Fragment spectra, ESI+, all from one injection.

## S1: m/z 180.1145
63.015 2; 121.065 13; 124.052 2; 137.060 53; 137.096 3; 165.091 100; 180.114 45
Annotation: Tentative formulas, best first: C7H19NO2P+ 0.50. RT = 6.4 min

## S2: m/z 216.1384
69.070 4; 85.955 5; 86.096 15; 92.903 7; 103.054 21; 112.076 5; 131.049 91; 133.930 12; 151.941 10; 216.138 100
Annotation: Tentatively N-Cinnamoylpiperidine, O=C(C=Cc1ccccc1)N1CCCCC1 (C14H17NO, [M+H]+). Class: Cinnamic acids and derivatives. Estimated probability 0.52. RT = 6.1 min.
Candidates for C14H17NO [M+H]+, with the chance of each: 0.52 N-Cinnamoylpiperidine, O=C(C=Cc1ccccc1)N1CCCCC1; 0.03 C=CCCCNC(=O)C=Cc1ccccc1 (in silico); 0.45 none of these
Assigned peaks: 216.138 C14H18NO+ (precursor); 131.049 C9H7O+ loss of C5H11N; 112.076 C6H10NO+; 103.054 C8H7+; 86.096 C5H12N+; 69.070 C5H9+

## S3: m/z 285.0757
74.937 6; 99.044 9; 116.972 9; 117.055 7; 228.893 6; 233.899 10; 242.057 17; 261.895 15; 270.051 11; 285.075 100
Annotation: Ion C16H13O5+, likely [M+H]+ of C16H12O5; structure open. RT = 6.1 min

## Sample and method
Organism: Homo sapiens
Mass spectrometer: Q Exactive
This injection: clinical group: cystic fibrosis
Project: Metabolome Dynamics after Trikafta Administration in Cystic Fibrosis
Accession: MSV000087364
